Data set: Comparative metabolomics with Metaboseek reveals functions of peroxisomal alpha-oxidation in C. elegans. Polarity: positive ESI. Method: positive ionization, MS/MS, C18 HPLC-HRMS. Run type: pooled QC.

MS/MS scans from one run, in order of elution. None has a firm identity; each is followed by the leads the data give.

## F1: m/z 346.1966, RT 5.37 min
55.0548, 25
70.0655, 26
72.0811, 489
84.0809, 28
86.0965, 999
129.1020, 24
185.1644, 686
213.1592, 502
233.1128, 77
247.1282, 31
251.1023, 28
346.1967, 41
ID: C15H28N3O6+; most likely C15H27N3O6 as [M+H]+. No structure assigned.
Candidates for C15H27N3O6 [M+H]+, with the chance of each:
Leu-Val-Asp, CC(C)CC(N)C(=O)NC(C(=O)NC(CC(=O)O)C(=O)O)C(C)C: 0.30
Ile-Val-Asp, CCC(C)C(N)C(=O)NC(C(=O)NC(CC(=O)O)C(=O)O)C(C)C: 0.10
something else: 0.60

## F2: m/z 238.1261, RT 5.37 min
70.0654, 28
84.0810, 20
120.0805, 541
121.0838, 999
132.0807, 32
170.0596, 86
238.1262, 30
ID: Composition C12H17N2O3+; not identified further. What was isolated is the M+1 isotope of that ion.

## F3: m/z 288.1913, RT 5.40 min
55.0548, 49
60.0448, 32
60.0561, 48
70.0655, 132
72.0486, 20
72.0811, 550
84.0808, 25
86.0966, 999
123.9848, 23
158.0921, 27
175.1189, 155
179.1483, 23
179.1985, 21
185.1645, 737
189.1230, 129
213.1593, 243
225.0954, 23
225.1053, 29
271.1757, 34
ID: Neutral losses: C2H5NO2 to 213.1593. Fragment formulas: 213.1593 C11H21N2O2+, 189.1230 C8H17N2O3+, 185.1645 C10H21N2O+, 86.0966 C5H12N+, 72.0811 C4H10N+, 70.0655 C4H8N+. Tentatively Ile-Val-Gly, CCC(C)C(N)C(=O)NC(C(=O)NCC(=O)O)C(C)C or a related isomer (C13H25N3O4, [M+H]+). Likely class: Polypeptides.
Candidates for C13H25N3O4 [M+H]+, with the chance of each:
Ile-Val-Gly, CCC(C)C(N)C(=O)NC(C(=O)NCC(=O)O)C(C)C: 0.43
Val-Ile-Gly, CCC(C)C(NC(=O)C(N)C(C)C)C(=O)NCC(=O)O: 0.04
something else: 0.53

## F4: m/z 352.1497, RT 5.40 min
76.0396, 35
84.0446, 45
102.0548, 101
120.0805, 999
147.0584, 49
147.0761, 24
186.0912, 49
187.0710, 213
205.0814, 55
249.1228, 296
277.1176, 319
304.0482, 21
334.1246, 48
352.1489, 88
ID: Neutral losses: C2H5NO2 to 277.1176. Likely Phe-Glu-Gly, NC(Cc1ccccc1)C(=O)NC(CCC(=O)O)C(=O)NCC(=O)O or a close isomer (C16H21N3O6, [M+H]+).
Candidates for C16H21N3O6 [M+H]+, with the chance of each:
Phe-Glu-Gly, NC(Cc1ccccc1)C(=O)NC(CCC(=O)O)C(=O)NCC(=O)O: 0.74
something else: 0.26

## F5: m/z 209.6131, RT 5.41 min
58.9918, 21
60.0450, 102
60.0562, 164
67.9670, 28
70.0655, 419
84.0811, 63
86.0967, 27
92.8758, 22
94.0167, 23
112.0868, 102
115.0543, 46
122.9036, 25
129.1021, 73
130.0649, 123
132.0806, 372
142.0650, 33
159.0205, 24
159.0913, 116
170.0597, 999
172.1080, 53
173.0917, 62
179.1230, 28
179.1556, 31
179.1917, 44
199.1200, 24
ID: No annotation.

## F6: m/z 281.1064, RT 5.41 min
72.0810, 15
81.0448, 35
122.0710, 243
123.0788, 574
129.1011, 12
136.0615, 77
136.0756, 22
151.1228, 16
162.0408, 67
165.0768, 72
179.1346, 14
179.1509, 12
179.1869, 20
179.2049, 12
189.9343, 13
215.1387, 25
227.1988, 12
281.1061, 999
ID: Fragments with one fitting formula: 122.0710 C6H8N3+, 81.0448 C4H5N2+. Ranked ion formulas (unconfirmed): C12H17N4O2S+, score 0.20.

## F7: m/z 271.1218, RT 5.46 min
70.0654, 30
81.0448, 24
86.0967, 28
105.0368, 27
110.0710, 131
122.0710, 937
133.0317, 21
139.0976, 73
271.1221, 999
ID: Ranked ion formulas (unconfirmed): C11H19N4O2S+, score 0.69. If right, neutral C11H18N4O2S, [M+H]+. Under C11H19N4O2S+: fragment formulas: 139.0976 C6H11N4+, 122.0710 C6H8N3+, 110.0710 C5H8N3+.

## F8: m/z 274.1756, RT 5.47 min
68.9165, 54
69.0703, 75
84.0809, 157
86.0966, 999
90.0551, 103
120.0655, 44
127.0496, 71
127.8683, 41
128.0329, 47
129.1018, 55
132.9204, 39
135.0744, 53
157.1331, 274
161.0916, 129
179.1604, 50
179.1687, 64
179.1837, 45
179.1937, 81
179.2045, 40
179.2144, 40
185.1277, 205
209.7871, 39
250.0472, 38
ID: C12H24N3O4+; most likely C12H23N3O4 as [M+H]+. No structure assigned. Likely class: Polypeptides.
Candidates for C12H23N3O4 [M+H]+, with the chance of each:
Ile-Ala-Ala, CCC(C)C(N)C(=O)NC(C)C(=O)NC(C)C(=O)O: 0.13
Leu-Ala-Ala, CC(C)CC(N)C(=O)NC(C)C(=O)NC(C)C(=O)O: 0.07
Ala-Ile-Ala, CCC(C)C(NC(=O)C(C)N)C(=O)NC(C)C(=O)O: 0.05
Ala-Leu-Ala, CC(C)CC(NC(=O)C(C)N)C(=O)NC(C)C(=O)O: 0.03
something else: 0.72

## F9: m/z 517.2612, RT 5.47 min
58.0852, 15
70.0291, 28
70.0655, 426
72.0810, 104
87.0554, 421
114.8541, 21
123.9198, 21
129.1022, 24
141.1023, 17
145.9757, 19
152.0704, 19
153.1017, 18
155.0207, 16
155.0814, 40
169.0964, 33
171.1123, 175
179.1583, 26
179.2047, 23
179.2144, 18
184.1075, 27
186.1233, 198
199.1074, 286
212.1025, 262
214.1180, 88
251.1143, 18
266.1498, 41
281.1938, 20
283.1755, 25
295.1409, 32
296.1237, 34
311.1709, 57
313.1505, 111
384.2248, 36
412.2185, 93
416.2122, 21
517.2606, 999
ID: Fragments with one fitting formula: 171.1123 C8H15N2O2+, 87.0554 C3H7N2O+, 70.0655 C4H8N+.

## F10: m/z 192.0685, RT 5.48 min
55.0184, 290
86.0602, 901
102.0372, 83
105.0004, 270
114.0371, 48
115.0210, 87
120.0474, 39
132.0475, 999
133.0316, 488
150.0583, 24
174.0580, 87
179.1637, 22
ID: Neutral losses: C2H4O2 to 132.0475. [M+H]+ of C7H13NO3S, probably 3-(2-acetamidoethylsulfanyl)propanoic acid, CC(=O)NCCSCCC(=O)O.
Candidates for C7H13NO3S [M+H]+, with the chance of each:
3-(2-acetamidoethylsulfanyl)propanoic acid, CC(=O)NCCSCCC(=O)O: 0.73
something else: 0.27

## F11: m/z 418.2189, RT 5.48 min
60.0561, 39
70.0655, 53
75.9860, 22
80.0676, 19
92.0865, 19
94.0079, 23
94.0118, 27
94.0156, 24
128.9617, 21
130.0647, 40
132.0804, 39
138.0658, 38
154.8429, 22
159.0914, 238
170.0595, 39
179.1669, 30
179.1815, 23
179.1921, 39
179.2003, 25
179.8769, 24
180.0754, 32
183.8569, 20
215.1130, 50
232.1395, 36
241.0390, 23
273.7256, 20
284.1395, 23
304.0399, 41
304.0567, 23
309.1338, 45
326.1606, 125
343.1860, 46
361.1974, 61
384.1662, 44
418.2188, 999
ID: Neutral losses: C2H5NO2 to 343.1860. Fragment formulas: 361.1974 C17H25N6O3+, 326.1606 C17H20N5O2+, 159.0914 C10H11N2+. Ion formula probably C19H28N7O4+.
Candidates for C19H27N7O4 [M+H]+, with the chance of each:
NC(N)=NCCCC(NC(=O)C(N)Cc1c[nH]c2ccccc12)C(=O)NCC(=O)O: 0.31
NC(N)=NCCCC(N)C(=O)NC(Cc1c[nH]c2ccccc12)C(=O)NCC(=O)O: 0.13
NC(N)=NCCCC(NC(=O)CNC(=O)C(N)Cc1c[nH]c2ccccc12)C(=O)O: 0.06
something else: 0.50

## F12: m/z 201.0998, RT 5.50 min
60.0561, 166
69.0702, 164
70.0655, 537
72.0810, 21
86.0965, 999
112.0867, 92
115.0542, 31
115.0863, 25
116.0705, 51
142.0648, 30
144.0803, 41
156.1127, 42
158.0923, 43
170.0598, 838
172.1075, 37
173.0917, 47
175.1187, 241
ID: Fragments with one fitting formula: 112.0867 C5H10N3+, 86.0965 C5H12N+, 69.0702 C5H9+.

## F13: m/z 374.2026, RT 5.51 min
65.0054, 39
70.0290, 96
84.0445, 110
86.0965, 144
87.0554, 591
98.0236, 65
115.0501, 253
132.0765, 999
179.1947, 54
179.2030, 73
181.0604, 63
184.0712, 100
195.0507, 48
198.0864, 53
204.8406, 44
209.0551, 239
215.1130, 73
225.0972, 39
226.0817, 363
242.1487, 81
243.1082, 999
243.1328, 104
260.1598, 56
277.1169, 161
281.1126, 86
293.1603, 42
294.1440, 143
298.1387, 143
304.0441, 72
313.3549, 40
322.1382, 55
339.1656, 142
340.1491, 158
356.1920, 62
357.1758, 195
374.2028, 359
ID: Neutral losses: NH3 to 357.1758, H2O + NH3 to 339.1656. Main product ions: 243.1082 C9H15N4O4+, 132.0765 C4H10N3O2+, 87.0554 C3H7N2O+. Tentatively Asn-Gln-Ile, CCC(C)C(NC(=O)C(CCC(N)=O)NC(=O)C(N)CC(N)=O)C(=O)O or a related isomer (C15H27N5O6, [M+H]+).
Candidates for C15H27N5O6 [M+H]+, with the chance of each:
Asn-Gln-Ile, CCC(C)C(NC(=O)C(CCC(N)=O)NC(=O)C(N)CC(N)=O)C(=O)O: 0.20
Asn-Gln-Leu, CC(C)CC(NC(=O)C(CCC(N)=O)NC(=O)C(N)CC(N)=O)C(=O)O: 0.11
something else: 0.69

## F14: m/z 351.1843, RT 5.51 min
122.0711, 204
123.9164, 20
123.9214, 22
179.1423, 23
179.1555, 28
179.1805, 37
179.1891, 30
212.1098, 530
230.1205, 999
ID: Fragments with one fitting formula: 122.0711 C6H8N3+. Ranked ion formulas (unconfirmed): C17H27N4O2S+, score 0.43.

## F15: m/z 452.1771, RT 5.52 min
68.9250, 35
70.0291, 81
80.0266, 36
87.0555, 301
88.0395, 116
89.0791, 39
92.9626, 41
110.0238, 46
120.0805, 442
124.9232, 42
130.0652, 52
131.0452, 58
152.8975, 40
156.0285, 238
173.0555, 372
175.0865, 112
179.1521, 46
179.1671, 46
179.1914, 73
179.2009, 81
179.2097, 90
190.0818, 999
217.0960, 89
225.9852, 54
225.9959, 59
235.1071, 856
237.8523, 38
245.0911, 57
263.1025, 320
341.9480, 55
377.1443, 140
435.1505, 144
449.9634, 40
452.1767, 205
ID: Neutral losses: NH3 to 435.1505, C2H5NO2 to 377.1443. Assigned ions: 235.1071 C12H15N2O3+, 190.0818 C6H12N3O4+, 173.0555 C6H9N2O4+, 120.0805 C8H10N+. Ion formula probably C19H26N5O8+.

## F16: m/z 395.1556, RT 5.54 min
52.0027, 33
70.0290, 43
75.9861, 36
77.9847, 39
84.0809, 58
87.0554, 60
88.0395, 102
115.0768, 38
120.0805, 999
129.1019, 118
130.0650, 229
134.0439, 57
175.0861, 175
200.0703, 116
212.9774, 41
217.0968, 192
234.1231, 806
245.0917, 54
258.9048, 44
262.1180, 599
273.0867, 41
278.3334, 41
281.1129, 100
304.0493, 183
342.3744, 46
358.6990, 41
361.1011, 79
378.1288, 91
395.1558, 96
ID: Fragments: 234.1231 C12H16N3O2+, 120.0805 C8H10N+. C17H23N4O7+; most likely C17H22N4O7 as [M+H]+. No structure assigned.
Candidates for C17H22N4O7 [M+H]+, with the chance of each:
Asn-Phe-Asp, NC(=O)CC(N)C(=O)NC(Cc1ccccc1)C(=O)NC(CC(=O)O)C(=O)O: 0.31
Phe-Asn-Asp, NC(=O)CC(NC(=O)C(N)Cc1ccccc1)C(=O)NC(CC(=O)O)C(=O)O: 0.13
Asp-Phe-Asn, NC(=O)CC(NC(=O)C(Cc1ccccc1)NC(=O)C(N)CC(=O)O)C(=O)O: 0.07
something else: 0.49
